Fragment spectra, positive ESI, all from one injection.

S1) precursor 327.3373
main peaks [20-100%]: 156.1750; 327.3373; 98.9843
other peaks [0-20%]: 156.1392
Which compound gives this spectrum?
Likely formula C20H42N2O ([M+H]+, ion C20H43N2O+). (p = 0.72). RT = 560 s.
Annotated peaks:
156.1392: C9H18NO+
156.1750: C10H22N+
327.3373: C20H43N2O+ (precursor)

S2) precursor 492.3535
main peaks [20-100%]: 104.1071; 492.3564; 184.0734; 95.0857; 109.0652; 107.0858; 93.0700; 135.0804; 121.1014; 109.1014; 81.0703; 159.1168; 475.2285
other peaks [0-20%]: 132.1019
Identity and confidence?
Fragments with one fitting formula: 159.1168 C12H15+, 135.0804 C9H11O+, 132.1019 C6H14NO2+, 121.1014 C9H13+, 109.1014 C8H13+, 109.0652 C7H9O+, 107.0858 C8H11+, 104.1071 C5H14NO+, 95.0857 C7H11+, 93.0700 C7H9+, 81.0703 C6H9+. RT = 561 s

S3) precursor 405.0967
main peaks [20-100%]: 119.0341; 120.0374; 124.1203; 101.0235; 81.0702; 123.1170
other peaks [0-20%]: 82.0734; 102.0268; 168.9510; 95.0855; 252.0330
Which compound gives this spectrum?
Fragments with one fitting formula: 123.1170 C9H15+, 119.0341 C4H7O4+, 101.0235 C4H5O3+, 81.0702 C6H9+. RT = 563 s

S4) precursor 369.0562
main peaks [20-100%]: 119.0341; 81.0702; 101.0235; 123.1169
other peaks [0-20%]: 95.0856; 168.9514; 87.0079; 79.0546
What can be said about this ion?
Fragments with one fitting formula: 123.1169 C9H15+, 119.0341 C4H7O4+, 101.0235 C4H5O3+, 95.0856 C7H11+, 81.0702 C6H9+. Tentative formulas, best first: C17H18ClO5S+, score 0.20. RT = 563 s

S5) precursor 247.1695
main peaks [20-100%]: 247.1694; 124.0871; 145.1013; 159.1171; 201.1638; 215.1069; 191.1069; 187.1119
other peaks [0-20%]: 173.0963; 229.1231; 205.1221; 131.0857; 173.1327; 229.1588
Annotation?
The ion is C16H23O2+. (p = 1.00). RT = 563 s.
Annotated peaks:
131.0857: C10H11+
145.1013: C11H13+
159.1171: C12H15+ loss of C4H8O2
173.0963: C12H13O+ loss of C4H10O
173.1327: C13H17+ loss of C3H6O2
187.1119: C13H15O+ loss of C3H8O
191.1069: C12H15O2+ loss of C4H8
201.1638: C15H21+ loss of CH2O2
205.1221: C13H17O2+ loss of C3H6
229.1588: C16H21O+ loss of H2O
247.1694: C16H23O2+ (precursor)

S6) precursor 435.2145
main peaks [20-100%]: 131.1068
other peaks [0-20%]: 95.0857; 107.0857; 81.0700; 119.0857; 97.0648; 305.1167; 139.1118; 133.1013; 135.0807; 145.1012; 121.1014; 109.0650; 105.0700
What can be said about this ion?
Fragments with one fitting formula: 145.1012 C11H13+, 139.1118 C9H15O+, 135.0807 C9H11O+, 133.1013 C10H13+, 131.1068 C7H15O2+, 121.1014 C9H13+, 119.0857 C9H11+, 109.0650 C7H9O+, 107.0857 C8H11+, 105.0700 C8H9+, 97.0648 C6H9O+, 95.0857 C7H11+, 81.0700 C6H9+. Tentative formulas, best first: C25H32NaO5+, score 0.08. RT = 564 s

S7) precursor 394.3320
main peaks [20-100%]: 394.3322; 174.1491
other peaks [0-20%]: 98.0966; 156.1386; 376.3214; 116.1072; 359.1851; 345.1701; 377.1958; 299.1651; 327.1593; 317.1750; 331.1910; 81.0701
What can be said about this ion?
Likely formula C24H43NO3 ([M+H]+, ion C24H44NO3+). (p = 0.86). RT = 564 s.
Annotated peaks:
81.0701: C6H9+
98.0966: C6H12N+
116.1072: C6H14NO+
156.1386: C9H18NO+
174.1491: C9H20NO2+
376.3214: C24H42NO2+ loss of H2O
394.3322: C24H44NO3+ (precursor)

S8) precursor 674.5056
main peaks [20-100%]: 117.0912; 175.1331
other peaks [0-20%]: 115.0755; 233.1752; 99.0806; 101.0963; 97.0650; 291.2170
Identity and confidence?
[M+NH4]+ of C33H68O12, probably PPG (11), CC(O)COC(C)COC(C)COC(C)COC(C)COC(C)COC(C)COC(C)COC(C)COC(C)COC(C)CO. Class: Organooxygen compounds. (p = 0.71). RT = 565 s.
Annotated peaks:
97.0650: C6H9O+
99.0806: C6H11O+
101.0963: C6H13O+
115.0755: C6H11O2+
117.0912: C6H13O2+
175.1331: C9H19O3+
233.1752: C12H25O4+
Ranked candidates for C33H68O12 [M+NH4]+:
0.71 PPG (11), CC(O)COC(C)COC(C)COC(C)COC(C)COC(C)COC(C)COC(C)COC(C)COC(C)COC(C)CO
0.29 none of these

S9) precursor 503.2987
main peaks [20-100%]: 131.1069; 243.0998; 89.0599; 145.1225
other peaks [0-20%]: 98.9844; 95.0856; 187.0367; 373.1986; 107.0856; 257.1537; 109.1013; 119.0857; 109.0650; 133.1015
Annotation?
Likely formula C22H47O10P ([M+H]+, ion C22H48O10P+). (p = 0.86). RT = 566 s.
Annotated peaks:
89.0599: C4H9O2+
95.0856: C7H11+
98.9844: H4O4P+
107.0856: C8H11+
109.0650: C7H9O+
109.1013: C8H13+
119.0857: C9H11+
131.1069: C7H15O2+
133.1015: C10H13+
145.1225: C8H17O2+
187.0367: C4H12O6P+
243.0998: C8H20O6P+
257.1537: C17H21O2+
373.1986: C15H34O8P+
Ranked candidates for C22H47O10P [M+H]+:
0.22 CCCCOCCOCCOP(=O)(OCCOCCOCCC)OCCOCCOCCC (in silico)
0.78 none of these

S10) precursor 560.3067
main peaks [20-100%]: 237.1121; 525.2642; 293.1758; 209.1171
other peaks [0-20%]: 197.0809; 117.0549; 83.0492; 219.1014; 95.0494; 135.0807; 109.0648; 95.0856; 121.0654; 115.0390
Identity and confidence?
Likely formula C27H42O11 ([M+NH4]+, ion C27H46NO11+). (p = 0.90). RT = 568 s.
Annotated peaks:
83.0492: C5H7O+
95.0494: C6H7O+
95.0856: C7H11+
109.0648: C7H9O+
115.0390: C5H7O3+
117.0549: C5H9O3+
121.0654: C8H9O+
135.0807: C9H11O+
197.0809: C10H13O4+
209.1171: C12H17O3+
219.1014: C13H15O3+
237.1121: C13H17O4+
293.1758: C17H25O4+

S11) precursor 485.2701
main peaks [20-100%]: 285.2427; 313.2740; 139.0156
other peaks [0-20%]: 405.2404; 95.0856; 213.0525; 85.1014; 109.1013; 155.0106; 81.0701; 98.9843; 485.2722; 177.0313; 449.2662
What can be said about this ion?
Fragments with one fitting formula: 109.1013 C8H13+, 95.0856 C7H11+, 85.1014 C6H13+, 81.0701 C6H9+. RT = 571 s

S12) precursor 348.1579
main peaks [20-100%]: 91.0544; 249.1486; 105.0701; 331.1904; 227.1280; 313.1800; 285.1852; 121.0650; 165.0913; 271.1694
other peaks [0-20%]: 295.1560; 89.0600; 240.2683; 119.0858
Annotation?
Fragments with one fitting formula: 165.0913 C10H13O2+, 121.0650 C8H9O+, 119.0858 C9H11+, 105.0701 C8H9+, 91.0544 C7H7+, 89.0600 C4H9O2+. RT = 573 s

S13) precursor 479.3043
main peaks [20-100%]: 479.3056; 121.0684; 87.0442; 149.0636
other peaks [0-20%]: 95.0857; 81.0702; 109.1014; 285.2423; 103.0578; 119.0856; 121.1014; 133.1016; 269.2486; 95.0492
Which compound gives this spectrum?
Tentative formulas, best first: C24H47O7S+, score 0.82. If right, neutral C24H46O7S, [M+H]+. If C24H47O7S+: fragments: 285.2423 C17H33O3+, 269.2486 C17H33O2+, 149.0636 C6H13O2S+, 133.1016 C10H13+, 121.1014 C9H13+, 121.0684 C5H13OS+, 119.0856 C9H11+, 109.1014 C8H13+, 103.0578 C5H11S+, 95.0857 C7H11+, 95.0492 C6H7O+, 87.0442 C4H7O2+, 81.0702 C6H9+. RT = 574 s

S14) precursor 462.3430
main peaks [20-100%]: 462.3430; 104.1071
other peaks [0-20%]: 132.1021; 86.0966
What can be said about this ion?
Tentatively LDGCC 14:0, CCCCCCCCCCCCCC(=O)OCC(O)COC(OCC[N+](C)(C)C)C(=O)[O-] or a related isomer (C24H47NO7, [M+H]+). (p = 0.63). RT = 575 s.
Annotated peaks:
86.0966: C5H12N+
104.1071: C5H14NO+
132.1021: C6H14NO2+
462.3430: C24H48NO7+ (precursor)
Ranked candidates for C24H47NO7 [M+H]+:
0.63 LDGCC 14:0, CCCCCCCCCCCCCC(=O)OCC(O)COC(OCC[N+](C)(C)C)C(=O)[O-]
0.37 none of these

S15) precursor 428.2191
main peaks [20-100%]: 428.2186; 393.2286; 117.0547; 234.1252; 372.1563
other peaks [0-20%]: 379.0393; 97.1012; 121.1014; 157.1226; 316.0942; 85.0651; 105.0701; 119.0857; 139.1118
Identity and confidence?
Losses from the precursor: C4H8 to 372.1563. Fragments with one fitting formula: 157.1226 C9H17O2+, 139.1118 C9H15O+, 121.1014 C9H13+, 119.0857 C9H11+, 117.0547 C5H9O3+, 105.0701 C8H9+, 97.1012 C7H13+, 85.0651 C5H9O+. RT = 575 s

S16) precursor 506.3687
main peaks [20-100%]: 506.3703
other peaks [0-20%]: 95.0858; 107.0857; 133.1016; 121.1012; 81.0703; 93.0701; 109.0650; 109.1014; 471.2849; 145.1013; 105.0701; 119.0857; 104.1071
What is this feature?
Tentative composition C26H52NO8+. This ion alone may not settle the call. (p = 0.71). RT = 577 s.
Annotated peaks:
81.0703: C6H9+
93.0701: C7H9+
95.0858: C7H11+
104.1071: C5H14NO+
105.0701: C8H9+
107.0857: C8H11+
109.0650: C7H9O+
109.1014: C8H13+
119.0857: C9H11+
121.1012: C9H13+
133.1016: C10H13+
145.1013: C11H13+
506.3703: C26H52NO8+ (precursor)

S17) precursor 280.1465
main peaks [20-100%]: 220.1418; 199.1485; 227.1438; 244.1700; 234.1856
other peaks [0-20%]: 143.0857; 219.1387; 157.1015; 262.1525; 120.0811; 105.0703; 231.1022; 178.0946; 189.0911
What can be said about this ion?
Losses from the precursor: HCl to 244.1700. Fragments with one fitting formula: 157.1015 C12H13+, 143.0857 C11H11+, 120.0811 C8H10N+. RT = 577 s

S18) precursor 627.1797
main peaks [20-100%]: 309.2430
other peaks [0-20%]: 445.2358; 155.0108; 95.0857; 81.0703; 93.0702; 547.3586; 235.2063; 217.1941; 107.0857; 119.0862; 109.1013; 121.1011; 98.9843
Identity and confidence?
Fragments with one fitting formula: 121.1011 C9H13+, 119.0862 C9H11+, 109.1013 C8H13+, 107.0857 C8H11+, 95.0857 C7H11+, 93.0702 C7H9+, 81.0703 C6H9+. RT = 578 s

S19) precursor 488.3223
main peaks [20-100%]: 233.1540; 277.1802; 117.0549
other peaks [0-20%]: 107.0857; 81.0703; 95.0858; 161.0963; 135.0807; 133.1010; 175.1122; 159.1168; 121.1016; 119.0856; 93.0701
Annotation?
Tentative composition C25H46NO8+. (p = 0.56). RT = 579 s.
Annotated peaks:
81.0703: C6H9+
93.0701: C7H9+
95.0858: C7H11+
107.0857: C8H11+
117.0549: C5H9O3+
119.0856: C9H11+
121.1016: C9H13+
133.1010: C10H13+
135.0807: C9H11O+
159.1168: C12H15+
161.0963: C11H13O+
175.1122: C12H15O+
233.1540: C15H21O2+

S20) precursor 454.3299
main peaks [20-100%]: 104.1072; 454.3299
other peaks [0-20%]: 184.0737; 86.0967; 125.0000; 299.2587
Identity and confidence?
Probably LPC O-14:0, C22H48NO6P, as [M+H]+. (p = 0.79). RT = 579 s.
Annotated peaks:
86.0967: C5H12N+
104.1072: C5H14NO+
125.0000: C2H6O4P+
184.0737: C5H15NO4P+
454.3299: C22H49NO6P+ (precursor)

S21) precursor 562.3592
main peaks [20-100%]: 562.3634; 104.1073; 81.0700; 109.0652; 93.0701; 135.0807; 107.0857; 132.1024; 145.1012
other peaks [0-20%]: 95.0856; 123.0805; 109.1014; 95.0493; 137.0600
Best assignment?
Tentative formulas, best first: C28H52NO10+, score 0.80. If C28H52NO10+: fragment formulas: 145.1012 C11H13+, 137.0600 C8H9O2+, 135.0807 C9H11O+, 123.0805 C8H11O+, 109.1014 C8H13+, 109.0652 C7H9O+, 107.0857 C8H11+, 95.0856 C7H11+, 95.0493 C6H7O+, 93.0701 C7H9+, 81.0700 C6H9+. RT = 580 s

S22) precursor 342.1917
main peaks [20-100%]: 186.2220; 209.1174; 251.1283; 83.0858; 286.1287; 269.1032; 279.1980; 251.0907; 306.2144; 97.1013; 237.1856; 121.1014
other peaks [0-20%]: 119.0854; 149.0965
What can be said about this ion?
Tentative composition C17H28NO6+. (p = 0.84). RT = 580 s.
Annotated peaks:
83.0858: C6H11+
97.1013: C7H13+
119.0854: C9H11+
121.1014: C9H13+
149.0965: C10H13O+
209.1174: C12H17O3+
237.1856: C15H25O2+
251.1283: C14H19O4+ loss of C3H9NO2
269.1032: C13H17O6+ loss of C4H11N
286.1287: C13H20NO6+ loss of C4H8

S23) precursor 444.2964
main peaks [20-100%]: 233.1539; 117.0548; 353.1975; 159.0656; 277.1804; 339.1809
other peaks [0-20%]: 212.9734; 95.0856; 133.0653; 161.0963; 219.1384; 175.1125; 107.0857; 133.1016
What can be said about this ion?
Tentative composition C23H42NO7+. (p = 0.53). RT = 581 s.
Annotated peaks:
95.0856: C7H11+
107.0857: C8H11+
117.0548: C5H9O3+
133.0653: C9H9O+
133.1016: C10H13+
159.0656: C7H11O4+
161.0963: C11H13O+
175.1125: C12H15O+
219.1384: C14H19O2+
233.1539: C15H21O2+

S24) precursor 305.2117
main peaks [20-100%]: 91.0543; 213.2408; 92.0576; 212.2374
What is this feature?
Likely formula C19H28O3 ([M+H]+, ion C19H29O3+). RT = 581 s

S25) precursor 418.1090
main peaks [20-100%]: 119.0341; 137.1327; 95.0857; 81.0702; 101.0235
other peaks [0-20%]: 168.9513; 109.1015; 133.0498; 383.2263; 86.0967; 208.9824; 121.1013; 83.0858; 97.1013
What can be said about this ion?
Fragments with one fitting formula: 137.1327 C10H17+, 133.0498 C5H9O4+, 121.1013 C9H13+, 119.0341 C4H7O4+, 109.1015 C8H13+, 101.0235 C4H5O3+, 97.1013 C7H13+, 95.0857 C7H11+, 86.0967 C5H12N+, 83.0858 C6H11+, 81.0702 C6H9+. Tentative formulas, best first: C11H26NNaO12P+, score 0.15; C15H20N3O11+, score 0.13. RT = 582 s

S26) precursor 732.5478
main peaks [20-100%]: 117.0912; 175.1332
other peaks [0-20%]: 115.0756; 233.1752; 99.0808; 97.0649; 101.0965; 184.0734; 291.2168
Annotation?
Tentatively PPG (12), CC(O)COC(C)COC(C)COC(C)COC(C)COC(C)COC(C)COC(C)COC(C)COC(C)COC(C)COC(C)CO (C36H74O13, [M+NH4]+). (p = 0.67). RT = 584 s.
Annotated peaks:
97.0649: C6H9O+
99.0808: C6H11O+
101.0965: C6H13O+
115.0756: C6H11O2+
117.0912: C6H13O2+
175.1332: C9H19O3+
233.1752: C12H25O4+
Ranked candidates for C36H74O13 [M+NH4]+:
0.67 PPG (12), CC(O)COC(C)COC(C)COC(C)COC(C)COC(C)COC(C)COC(C)COC(C)COC(C)COC(C)COC(C)CO
0.05 OCCCOCCCOCCCOCCCOCCCOCCCOCCCOCCCOCCCOCCCOCCCOCCCO
0.28 none of these

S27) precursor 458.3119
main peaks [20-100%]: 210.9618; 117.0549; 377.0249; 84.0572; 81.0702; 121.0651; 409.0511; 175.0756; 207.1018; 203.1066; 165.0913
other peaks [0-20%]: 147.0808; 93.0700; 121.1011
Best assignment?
Likely formula C24H40O7 ([M+NH4]+, ion C24H44NO7+). This scan alone may not settle the call. (p = 0.92). RT = 585 s.
Annotated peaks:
81.0702: C6H9+
93.0700: C7H9+
117.0549: C5H9O3+
121.0651: C8H9O+
121.1011: C9H13+
147.0808: C10H11O+
165.0913: C10H13O2+
175.0756: C11H11O2+
203.1066: C13H15O2+
207.1018: C12H15O3+

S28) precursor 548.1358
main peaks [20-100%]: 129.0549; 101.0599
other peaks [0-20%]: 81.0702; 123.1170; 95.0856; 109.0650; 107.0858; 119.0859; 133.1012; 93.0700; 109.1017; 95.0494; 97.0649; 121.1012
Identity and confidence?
Fragments with one fitting formula: 133.1012 C10H13+, 129.0549 C6H9O3+, 123.1170 C9H15+, 121.1012 C9H13+, 119.0859 C9H11+, 109.1017 C8H13+, 109.0650 C7H9O+, 107.0858 C8H11+, 101.0599 C5H9O2+, 97.0649 C6H9O+, 95.0856 C7H11+, 95.0494 C6H7O+, 93.0700 C7H9+, 81.0702 C6H9+. Tentative formulas, best first: C32H22NO8+, score 0.19. RT = 586 s

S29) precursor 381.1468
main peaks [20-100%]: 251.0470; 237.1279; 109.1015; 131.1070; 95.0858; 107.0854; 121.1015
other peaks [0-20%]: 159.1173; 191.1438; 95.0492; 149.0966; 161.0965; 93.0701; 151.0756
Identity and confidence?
Fragments with one fitting formula: 159.1173 C12H15+, 151.0756 C9H11O2+, 149.0966 C10H13O+, 131.1070 C7H15O2+, 121.1015 C9H13+, 109.1015 C8H13+, 107.0854 C8H11+, 95.0858 C7H11+, 95.0492 C6H7O+, 93.0701 C7H9+. Tentative formulas, best first: C19H26O6P+, score 0.25. RT = 588 s

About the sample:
Source given for the study: Ocean Environmental Samples
Mass spectrometer: Q Exactive
Study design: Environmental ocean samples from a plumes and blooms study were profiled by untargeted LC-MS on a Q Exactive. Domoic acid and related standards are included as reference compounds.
Method: Q Exactive LC-MS
Data set: 220420 PlumesBlooms EnvMetabOrbi
Keywords: Ocean
Accession: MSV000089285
